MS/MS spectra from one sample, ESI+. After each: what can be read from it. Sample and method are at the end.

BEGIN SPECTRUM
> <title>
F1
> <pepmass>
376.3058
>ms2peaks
191.1801 <100> [C14H23+]
151.0954 <74>
135.1175 <73> [C10H15+]
341.2647 <50>
133.0863 <26>
153.1301 <21>
209.1384 <17> [C9H21O5+]
121.1005 <17> [C9H13+]
209.1923 <15>
89.0607 <15>
293.1891 <14>
107.0870 <10>
151.1488 <10> [C11H19+]
95.0883 <8>
109.1012 <8> [C8H13+]
315.0144 <7>
302.1767 <7>
125.1025 <6>
119.0865 <6> [C9H11+]
57.0736 <6>
358.3179 <5>
149.1317 <5> [C11H17+]
END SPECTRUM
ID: Tentative composition C20H42NO5+. (p = 0.75). Elutes at 53 s.

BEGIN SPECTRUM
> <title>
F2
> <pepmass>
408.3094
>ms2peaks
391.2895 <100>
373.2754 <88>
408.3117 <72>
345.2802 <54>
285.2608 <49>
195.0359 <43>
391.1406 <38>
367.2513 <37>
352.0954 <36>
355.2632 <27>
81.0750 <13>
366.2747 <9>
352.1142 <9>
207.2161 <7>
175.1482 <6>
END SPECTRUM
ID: Ion formula C24H42NO4+; adduct and structure open. Elutes at 56 s.

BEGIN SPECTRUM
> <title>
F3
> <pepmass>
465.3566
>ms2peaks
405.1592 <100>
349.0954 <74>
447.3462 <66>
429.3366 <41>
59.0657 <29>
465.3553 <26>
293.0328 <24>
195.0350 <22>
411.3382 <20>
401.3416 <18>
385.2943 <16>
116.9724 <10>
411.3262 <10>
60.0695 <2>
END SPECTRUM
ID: Tentative composition C28H49O5+. This scan alone may not settle the call. Elutes at 56 s.

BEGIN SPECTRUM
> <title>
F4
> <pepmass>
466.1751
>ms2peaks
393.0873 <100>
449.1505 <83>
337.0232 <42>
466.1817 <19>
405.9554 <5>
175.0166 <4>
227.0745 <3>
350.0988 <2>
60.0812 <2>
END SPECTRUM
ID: Losses from the precursor: NH3 to 449.1505. Tentative formulas, best first: C28H24N3O4+ 0.79; C19H34NO8P2+ 0.21. If C28H24N3O4+: main product ions: 449.1505 C28H21N2O4+, 393.0873 C24H13N2O4+. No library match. Elutes at 56 s.

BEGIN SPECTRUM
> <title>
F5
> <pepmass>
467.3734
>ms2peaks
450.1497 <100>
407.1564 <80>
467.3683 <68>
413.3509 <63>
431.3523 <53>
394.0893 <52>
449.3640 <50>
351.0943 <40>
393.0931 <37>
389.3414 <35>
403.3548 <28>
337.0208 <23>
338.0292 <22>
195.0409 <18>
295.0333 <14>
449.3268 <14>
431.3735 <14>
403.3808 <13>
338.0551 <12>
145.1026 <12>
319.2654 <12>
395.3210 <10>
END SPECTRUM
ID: Losses from the precursor: H2O to 449.3640, 2 H2O to 431.3523. No confident formula. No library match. Elutes at 57 s.

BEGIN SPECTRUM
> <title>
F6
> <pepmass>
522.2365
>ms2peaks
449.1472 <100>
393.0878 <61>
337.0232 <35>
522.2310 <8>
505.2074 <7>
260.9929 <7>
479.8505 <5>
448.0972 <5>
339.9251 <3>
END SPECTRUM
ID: No confident formula. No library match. Elutes at 57 s.

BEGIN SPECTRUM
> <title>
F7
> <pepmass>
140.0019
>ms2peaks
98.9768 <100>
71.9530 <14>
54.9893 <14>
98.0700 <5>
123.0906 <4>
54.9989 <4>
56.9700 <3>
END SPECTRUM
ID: Likely inorganic or metal-containing ion. (p = 0.80). Elutes at 58 s.

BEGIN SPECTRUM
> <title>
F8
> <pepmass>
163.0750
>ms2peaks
105.0344 <100> [C7H5O+]
163.0765 <99> [precursor]
77.0409 <78>
53.0407 <9>
145.0076 <4>
91.0569 <4>
51.0260 <2>
51.0341 <2>
END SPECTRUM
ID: Ion C10H11O2+, likely [M+H]+ of C10H10O2; structure open. This scan alone may not settle the call. (p = 0.88). Elutes at 58 s.
Possible structures for C10H10O2 [M+H]+ (probability): Benzoylacetone, CC(=O)CC(=O)c1ccccc1: 28%; 1-(7-methoxycyclohepta-1,3,4,6-tetraen-1-yl)ethanone, COC1=CC=C=CC=C1C(C)=O: 15%; [6-(2-methoxyethenyl)cyclohexa-2,4-dien-1-ylidene]methanone, COC=CC1C=CC=CC1=C=O: 14%; not listed: 43%

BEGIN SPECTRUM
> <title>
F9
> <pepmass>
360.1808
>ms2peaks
163.0750 <100> [C10H11O2+]
105.0344 <19> [C7H5O+]
343.1547 <15> [C20H23O5+]
360.1812 <3> [precursor]
END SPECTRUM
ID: Tentatively Di(propylene glycol) dibenzoate, CC(COCC(C)OC(=O)c1ccccc1)OC(=O)c1ccccc1 or a related isomer (C20H22O5, [M+NH4]+). (p = 0.64). Elutes at 58 s.
Possible structures for C20H22O5 [M+NH4]+ (probability): Di(propylene glycol) dibenzoate, CC(COCC(C)OC(=O)c1ccccc1)OC(=O)c1ccccc1: 29%; 2-(2-benzoyloxypropoxy)propyl benzoate, CC(COC(=O)c1ccccc1)OCC(C)OC(=O)c1ccccc1: 10%; 2-(1-benzoyloxypropan-2-yloxy)propyl benzoate, CC(COC(=O)c1ccccc1)OC(C)COC(=O)c1ccccc1: 8%; 3-(3-benzoyloxypropoxy)propyl benzoate, O=C(OCCCOCCCOC(=O)c1ccccc1)c1ccccc1: 7%; not listed: 46%

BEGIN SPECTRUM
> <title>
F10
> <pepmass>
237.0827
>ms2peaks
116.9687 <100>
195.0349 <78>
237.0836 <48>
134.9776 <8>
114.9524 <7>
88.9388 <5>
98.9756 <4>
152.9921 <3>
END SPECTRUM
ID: Probably not a sample metabolite as such: calcium adduct ion, CaC8H21O3S+. (p = 0.93). Elutes at 60 s.

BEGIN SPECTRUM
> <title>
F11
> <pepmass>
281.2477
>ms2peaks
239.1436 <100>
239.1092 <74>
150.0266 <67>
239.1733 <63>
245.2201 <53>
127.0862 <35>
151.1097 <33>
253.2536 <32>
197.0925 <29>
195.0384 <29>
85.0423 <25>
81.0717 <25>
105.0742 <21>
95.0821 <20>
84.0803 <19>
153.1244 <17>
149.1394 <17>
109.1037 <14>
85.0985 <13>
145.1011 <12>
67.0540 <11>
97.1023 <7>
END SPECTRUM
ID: Losses from the precursor: CO to 253.2536. Low-mass fragments fit 67.0540 C5H7+. No confident formula. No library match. Elutes at 61 s.

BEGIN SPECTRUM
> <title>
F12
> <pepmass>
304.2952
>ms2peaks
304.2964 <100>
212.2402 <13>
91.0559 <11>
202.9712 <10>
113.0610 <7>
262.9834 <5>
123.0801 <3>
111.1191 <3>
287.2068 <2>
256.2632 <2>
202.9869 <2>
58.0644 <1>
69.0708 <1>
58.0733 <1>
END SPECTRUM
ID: Low-mass fragments fit 69.0708 C5H9+, 58.0644 C3H8N+. No confident formula. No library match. Elutes at 61 s.

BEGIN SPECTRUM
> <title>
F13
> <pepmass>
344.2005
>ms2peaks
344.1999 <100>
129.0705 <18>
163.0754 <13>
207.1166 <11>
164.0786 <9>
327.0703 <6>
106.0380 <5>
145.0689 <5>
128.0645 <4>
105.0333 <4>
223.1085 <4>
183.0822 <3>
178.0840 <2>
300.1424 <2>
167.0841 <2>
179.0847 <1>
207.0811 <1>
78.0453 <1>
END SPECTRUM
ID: Tentative composition C24H26NO+. Elutes at 61 s.

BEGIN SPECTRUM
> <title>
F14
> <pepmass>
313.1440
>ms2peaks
149.0233 <100> [C8H5O3+]
91.0567 <62>
205.0867 <27> [C12H13O3+]
313.1425 <20> [precursor]
119.0864 <7> [C9H11+]
65.0418 <3>
END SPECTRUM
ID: Tentatively Benzyl butyl phthalate, CCCCOC(=O)c1ccccc1C(=O)OCc1ccccc1 or a related isomer (C19H20O4, [M+H]+). (p = 0.50). Elutes at 63 s.
Possible structures for C19H20O4 [M+H]+ (probability): Benzyl butyl phthalate, CCCCOC(=O)c1ccccc1C(=O)OCc1ccccc1: 50%; not listed: 50%

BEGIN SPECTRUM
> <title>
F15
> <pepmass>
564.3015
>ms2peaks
564.3035 <100> [precursor]
505.2322 <54> [C25H39NaO7P+]
523.3315 <17>
195.0354 <16>
504.3062 <9>
523.1989 <7>
104.1063 <6> [C5H14NO+]
504.2381 <5>
461.3308 <5>
369.0331 <4>
541.3540 <4>
146.9818 <4> [C2H5NaO4P+]
371.0471 <3>
523.1879 <3>
116.9837 <3>
196.0378 <2>
383.9651 <2>
371.0648 <2>
358.2407 <2>
355.2168 <2>
152.9891 <2>
130.0645 <2>
END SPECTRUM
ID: A weak lead: LPC 20:5, C28H48NO7P, [M+Na]+. This scan alone may not settle the call. (p = 0.55). Elutes at 64 s.

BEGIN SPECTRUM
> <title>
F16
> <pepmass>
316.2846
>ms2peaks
281.2469 <100> [C18H33O2+]
299.2597 <38> [C18H35O3+]
245.2272 <24> [C18H29+]
256.9621 <19>
263.2318 <17>
81.0727 <14>
57.0727 <9>
179.1465 <8>
98.9762 <7>
235.2413 <6> [C17H31+]
97.1039 <6>
69.0737 <6>
121.1045 <5>
316.2826 <5> [precursor]
134.0834 <5>
85.1033 <5>
298.2333 <5>
155.1432 <5> [C10H19O+]
71.0879 <4>
85.0347 <4>
257.1057 <4>
141.1260 <4>
END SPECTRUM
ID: Tentative composition C18H38NO3+. Another ion of the same compound would help confirm this. (p = 0.79). Elutes at 65 s.

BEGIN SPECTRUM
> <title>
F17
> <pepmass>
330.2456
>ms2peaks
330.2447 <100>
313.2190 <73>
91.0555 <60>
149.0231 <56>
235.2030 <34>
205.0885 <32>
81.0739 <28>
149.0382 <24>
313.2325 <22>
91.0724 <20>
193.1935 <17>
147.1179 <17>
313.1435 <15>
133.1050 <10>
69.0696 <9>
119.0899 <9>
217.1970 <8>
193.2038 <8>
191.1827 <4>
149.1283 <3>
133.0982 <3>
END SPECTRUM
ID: Losses from the precursor: NH3 to 313.2190. Low-mass fragments fit 147.1179 C11H15+, 69.0696 C5H9+. No confident formula. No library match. Elutes at 65 s.

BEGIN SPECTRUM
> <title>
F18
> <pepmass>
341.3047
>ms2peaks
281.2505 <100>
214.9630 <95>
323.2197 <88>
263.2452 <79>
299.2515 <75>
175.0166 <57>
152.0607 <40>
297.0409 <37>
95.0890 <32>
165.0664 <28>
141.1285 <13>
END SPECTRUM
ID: Tentative composition C21H41O3+. This scan alone may not settle the call. Elutes at 65 s.

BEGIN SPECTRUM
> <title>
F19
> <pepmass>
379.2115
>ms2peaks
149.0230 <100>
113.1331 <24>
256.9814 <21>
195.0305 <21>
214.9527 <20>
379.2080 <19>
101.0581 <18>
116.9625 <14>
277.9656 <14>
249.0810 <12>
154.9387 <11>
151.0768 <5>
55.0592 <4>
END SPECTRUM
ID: Tentative composition C21H31O6+. Elutes at 66 s.

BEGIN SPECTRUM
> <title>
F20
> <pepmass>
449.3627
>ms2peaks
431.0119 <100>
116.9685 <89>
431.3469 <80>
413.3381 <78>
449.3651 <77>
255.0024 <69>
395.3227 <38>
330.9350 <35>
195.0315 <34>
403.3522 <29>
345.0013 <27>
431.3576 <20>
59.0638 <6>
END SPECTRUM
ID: Tentative composition C28H49O4+. This scan alone may not settle the call. Elutes at 66 s.

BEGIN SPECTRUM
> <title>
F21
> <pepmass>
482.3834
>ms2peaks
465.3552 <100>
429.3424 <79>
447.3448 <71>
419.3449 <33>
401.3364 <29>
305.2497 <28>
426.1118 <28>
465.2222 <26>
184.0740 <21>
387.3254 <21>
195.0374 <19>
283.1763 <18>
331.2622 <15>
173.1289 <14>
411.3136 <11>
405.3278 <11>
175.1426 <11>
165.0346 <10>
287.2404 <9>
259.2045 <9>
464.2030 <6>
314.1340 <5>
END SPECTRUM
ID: Tentative composition C28H52NO5+. This scan alone may not settle the call. Elutes at 66 s.

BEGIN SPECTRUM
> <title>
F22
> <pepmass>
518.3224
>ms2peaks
518.3268 <100> [precursor]
184.0725 <32> [C5H15NO4P+]
500.3152 <10> [C26H47NO6P+]
104.1087 <6>
501.2135 <4>
104.1159 <3>
124.9974 <3>
195.0414 <1>
END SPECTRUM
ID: Ion C26H49NO7P+, likely [M+H]+ of C26H48NO7P; structure open. Likely class: Glycerophospholipids. (p = 0.87). Elutes at 67 s.

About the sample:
Source: Homo sapiens
Run details: material: plasma; method: QTOF positive mode
Study: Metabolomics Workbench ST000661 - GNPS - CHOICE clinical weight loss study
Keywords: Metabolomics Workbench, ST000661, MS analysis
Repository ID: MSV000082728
